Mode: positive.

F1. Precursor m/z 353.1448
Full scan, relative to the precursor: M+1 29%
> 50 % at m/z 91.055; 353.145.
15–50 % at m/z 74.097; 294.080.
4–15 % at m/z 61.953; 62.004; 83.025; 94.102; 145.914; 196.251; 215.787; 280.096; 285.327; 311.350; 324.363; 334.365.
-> Tentative composition C25H22P+. This scan alone may not settle the call. Eluted at 775 s. CE 35.

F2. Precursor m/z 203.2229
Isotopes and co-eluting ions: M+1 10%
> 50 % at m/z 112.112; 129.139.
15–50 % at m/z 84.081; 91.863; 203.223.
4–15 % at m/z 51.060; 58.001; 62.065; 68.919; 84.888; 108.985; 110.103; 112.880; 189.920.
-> Tentative composition C10H27N4+. This spectrum alone may not be enough to confirm it. Some main peaks are unassigned, so the spectrum may be mixed. Eluted at 675 s. CE 35.

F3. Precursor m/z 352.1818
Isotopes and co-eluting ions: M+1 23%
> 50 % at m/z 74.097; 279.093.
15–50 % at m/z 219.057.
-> By mass alone: 74.097 C4H12N+. Formula candidates: C21H23FN3O+ 0.34. Eluted at 724 s. CE 35.

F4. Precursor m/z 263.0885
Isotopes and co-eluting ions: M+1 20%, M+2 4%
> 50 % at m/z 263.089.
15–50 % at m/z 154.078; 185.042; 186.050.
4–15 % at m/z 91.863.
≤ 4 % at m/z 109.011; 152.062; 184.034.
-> [M]+ of C18H15S; a weak lead is triphenylsulfonium, c1ccc([S+](c2ccccc2)c2ccccc2)cc1 or something close to it. Eluted at 776 s. CE 35.
Candidates for C18H15S [M]+, with the chance of each: 42% triphenylsulfonium, c1ccc([S+](c2ccccc2)c2ccccc2)cc1; 58% other
Assigned peaks: 263.089: C18H15S+ precursor; 186.050: C12H10S+•; 185.042: C12H9S+; 154.078: C12H10+•; 109.011: C6H5S+

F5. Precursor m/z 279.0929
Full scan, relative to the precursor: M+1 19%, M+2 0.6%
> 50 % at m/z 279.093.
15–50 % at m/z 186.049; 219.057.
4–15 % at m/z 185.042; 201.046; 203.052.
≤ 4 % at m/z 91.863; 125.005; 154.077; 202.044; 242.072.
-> Tentative composition C18H16OP+. This scan alone may not settle the call. Eluted at 775 s. CE 35.

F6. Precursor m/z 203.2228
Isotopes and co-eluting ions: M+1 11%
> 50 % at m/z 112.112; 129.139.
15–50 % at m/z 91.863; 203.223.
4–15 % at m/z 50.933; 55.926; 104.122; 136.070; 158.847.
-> Ion formula C10H27N4+; adduct and structure open. Some main peaks are unassigned, so the spectrum may be mixed. Eluted at 509 s. CE 35.

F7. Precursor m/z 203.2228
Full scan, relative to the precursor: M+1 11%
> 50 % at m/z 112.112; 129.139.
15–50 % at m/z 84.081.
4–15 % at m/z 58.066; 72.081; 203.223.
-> Ion formula C10H27N4+; adduct and structure open. Eluted at 632 s. CE 35.

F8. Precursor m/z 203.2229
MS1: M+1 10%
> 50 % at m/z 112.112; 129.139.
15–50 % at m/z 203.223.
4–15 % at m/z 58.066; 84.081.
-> Ion C10H27N4+, likely [M+H]+ of C10H26N4; structure open. Class: Organonitrogen compounds. Eluted at 473 s. CE 35.
Candidates for C10H26N4 [M+H]+, with the chance of each: 30% Spermine, NCCCNCCCCNCCCN; 70% other
Assigned peaks: 203.223: C10H27N4+ precursor; 129.139: C7H17N2+; 84.081: C5H10N+; 58.066: C3H8N+

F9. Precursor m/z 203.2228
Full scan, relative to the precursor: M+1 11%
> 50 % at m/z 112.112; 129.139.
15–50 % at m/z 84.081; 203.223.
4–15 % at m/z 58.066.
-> Ion formula C10H27N4+; adduct and structure open. Class: Organonitrogen compounds. Eluted at 496 s. CE 35.
Assigned peaks: 203.223: C10H27N4+ precursor; 129.139: C7H17N2+; 84.081: C5H10N+; 58.066: C3H8N+

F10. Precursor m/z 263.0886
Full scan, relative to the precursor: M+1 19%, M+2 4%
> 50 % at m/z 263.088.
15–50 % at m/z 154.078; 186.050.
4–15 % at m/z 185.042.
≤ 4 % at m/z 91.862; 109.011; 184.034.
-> [M]+ of C18H15S; a weak lead is triphenylsulfonium, c1ccc([S+](c2ccccc2)c2ccccc2)cc1 or something close to it. Eluted at 755 s. CE 35.
Candidates for C18H15S [M]+, with the chance of each: 41% triphenylsulfonium, c1ccc([S+](c2ccccc2)c2ccccc2)cc1; 59% other
Assigned peaks: 263.088: C18H15S+ precursor; 186.050: C12H10S+•; 185.042: C12H9S+; 154.078: C12H10+•; 109.011: C6H5S+

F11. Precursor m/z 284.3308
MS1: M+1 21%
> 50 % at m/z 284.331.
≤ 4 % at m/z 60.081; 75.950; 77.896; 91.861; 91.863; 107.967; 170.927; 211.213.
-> Ion formula C19H42N+; adduct and structure open. Eluted at 767 s. CE 35.

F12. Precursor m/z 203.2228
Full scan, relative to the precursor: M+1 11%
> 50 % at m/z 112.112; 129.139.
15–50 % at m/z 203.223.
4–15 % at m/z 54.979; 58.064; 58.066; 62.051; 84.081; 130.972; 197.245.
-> [M+H]+ of C10H26N4; best candidate, uncertain: Spermine, NCCCNCCCCNCCCN. This spectrum alone may not be enough to confirm it. Eluted at 565 s. CE 35.
Candidates for C10H26N4 [M+H]+, with the chance of each: 53% Spermine, NCCCNCCCCNCCCN; 47% other
Assigned peaks: 203.223: C10H27N4+ precursor; 129.139: C7H17N2+; 84.081: C5H10N+; 58.066: C3H8N+

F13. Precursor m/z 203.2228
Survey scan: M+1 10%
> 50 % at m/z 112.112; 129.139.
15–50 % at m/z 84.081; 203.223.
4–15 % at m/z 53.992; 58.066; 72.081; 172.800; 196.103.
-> Ion C10H27N4+, likely [M+H]+ of C10H26N4; structure open. Class: Organonitrogen compounds. Eluted at 521 s. CE 35.
Candidates for C10H26N4 [M+H]+, with the chance of each: 30% Spermine, NCCCNCCCCNCCCN; 70% other
Assigned peaks: 203.223: C10H27N4+ precursor; 129.139: C7H17N2+; 84.081: C5H10N+; 72.081: C4H10N+; 58.066: C3H8N+

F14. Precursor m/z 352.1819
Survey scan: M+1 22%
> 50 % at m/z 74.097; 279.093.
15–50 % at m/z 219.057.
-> Formula candidates: C21H23FN3O+ 0.55. Top candidate: [M+H]+ of C21H22FN3O. If C21H23FN3O+: peaks explained: 279.093 C17H12FN2O+, 74.097 C4H12N+. Eluted at 734 s. CE 35.

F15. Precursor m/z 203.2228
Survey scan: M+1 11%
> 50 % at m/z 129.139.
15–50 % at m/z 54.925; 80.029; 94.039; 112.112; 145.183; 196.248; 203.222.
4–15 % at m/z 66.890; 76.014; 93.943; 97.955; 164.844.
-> [M+H]+ of C10H26N4; a weak lead is Spermine, NCCCNCCCCNCCCN or something close to it. Eluted at 692 s. CE 35.

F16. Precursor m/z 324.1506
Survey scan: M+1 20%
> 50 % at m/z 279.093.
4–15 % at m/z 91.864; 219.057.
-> Neutral losses: C2H7N to 279.093. Formula candidates: C19H19FN3O+ 0.55. Top candidate: [M+H]+ of C19H18FN3O. Eluted at 774 s. CE 35.

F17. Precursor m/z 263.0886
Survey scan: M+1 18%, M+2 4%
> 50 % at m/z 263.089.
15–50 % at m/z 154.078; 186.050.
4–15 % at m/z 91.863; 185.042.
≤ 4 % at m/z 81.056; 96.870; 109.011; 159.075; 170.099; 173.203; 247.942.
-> [M]+ of C18H15S; a weak lead is triphenylsulfonium, c1ccc([S+](c2ccccc2)c2ccccc2)cc1 or something close to it. Eluted at 709 s. CE 35.
Candidates for C18H15S [M]+, with the chance of each: 41% triphenylsulfonium, c1ccc([S+](c2ccccc2)c2ccccc2)cc1; 59% other
Assigned peaks: 263.089: C18H15S+ precursor; 186.050: C12H10S+•; 185.042: C12H9S+; 154.078: C12H10+•; 109.011: C6H5S+

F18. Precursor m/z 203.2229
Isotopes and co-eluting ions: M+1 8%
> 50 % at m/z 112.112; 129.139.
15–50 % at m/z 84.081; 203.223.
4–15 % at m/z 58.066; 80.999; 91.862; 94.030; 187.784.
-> [M+H]+ of C10H26N4; best candidate, uncertain: Spermine, NCCCNCCCCNCCCN. This spectrum alone may not be enough to confirm it. Eluted at 590 s. CE 35.
Candidates for C10H26N4 [M+H]+, with the chance of each: 59% Spermine, NCCCNCCCCNCCCN; 41% other
Assigned peaks: 203.223: C10H27N4+ precursor; 129.139: C7H17N2+; 84.081: C5H10N+; 58.066: C3H8N+

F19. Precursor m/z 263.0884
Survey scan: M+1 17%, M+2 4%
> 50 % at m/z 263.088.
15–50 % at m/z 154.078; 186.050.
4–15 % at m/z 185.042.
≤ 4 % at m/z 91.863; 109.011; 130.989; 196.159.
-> [M]+ of C18H15S; a weak lead is triphenylsulfonium, c1ccc([S+](c2ccccc2)c2ccccc2)cc1 or something close to it. Eluted at 743 s. CE 35.
Candidates for C18H15S [M]+, with the chance of each: 41% triphenylsulfonium, c1ccc([S+](c2ccccc2)c2ccccc2)cc1; 59% other
Assigned peaks: 263.088: C18H15S+ precursor; 186.050: C12H10S+•; 185.042: C12H9S+; 154.078: C12H10+•; 109.011: C6H5S+

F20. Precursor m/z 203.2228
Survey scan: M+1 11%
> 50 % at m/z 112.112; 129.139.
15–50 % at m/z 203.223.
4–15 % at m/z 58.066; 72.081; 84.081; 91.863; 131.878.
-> Ion C10H27N4+, likely [M+H]+ of C10H26N4; structure open. Class: Organonitrogen compounds. Eluted at 554 s. CE 35.
Candidates for C10H26N4 [M+H]+, with the chance of each: 30% Spermine, NCCCNCCCCNCCCN; 70% other
Assigned peaks: 203.223: C10H27N4+ precursor; 129.139: C7H17N2+; 84.081: C5H10N+; 72.081: C4H10N+; 58.066: C3H8N+

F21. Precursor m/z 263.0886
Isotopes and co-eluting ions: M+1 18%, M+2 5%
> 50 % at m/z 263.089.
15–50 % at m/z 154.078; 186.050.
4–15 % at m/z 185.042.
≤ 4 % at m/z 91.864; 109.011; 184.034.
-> [M]+ of C18H15S; a weak lead is triphenylsulfonium, c1ccc([S+](c2ccccc2)c2ccccc2)cc1 or something close to it. Eluted at 720 s. CE 35.
Candidates for C18H15S [M]+, with the chance of each: 42% triphenylsulfonium, c1ccc([S+](c2ccccc2)c2ccccc2)cc1; 58% other
Assigned peaks: 263.089: C18H15S+ precursor; 186.050: C12H10S+•; 185.042: C12H9S+; 154.078: C12H10+•; 109.011: C6H5S+

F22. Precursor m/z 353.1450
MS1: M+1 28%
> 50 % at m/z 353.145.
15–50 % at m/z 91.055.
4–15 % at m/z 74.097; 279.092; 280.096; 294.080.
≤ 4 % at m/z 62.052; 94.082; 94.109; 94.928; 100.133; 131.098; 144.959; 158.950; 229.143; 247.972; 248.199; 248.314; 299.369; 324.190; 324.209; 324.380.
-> By mass alone: 91.055 C7H7+, 74.097 C4H12N+. Often a marker: 91.055 (benzyl or tropylium); isomers are possible. Eluted at 721 s. CE 35.

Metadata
MS platform: Thermo Q Exactive Orbitrap
Run type: blank
Data set: Metabolomic analysis of Axon Regeneration in Xenopus laevis Retina
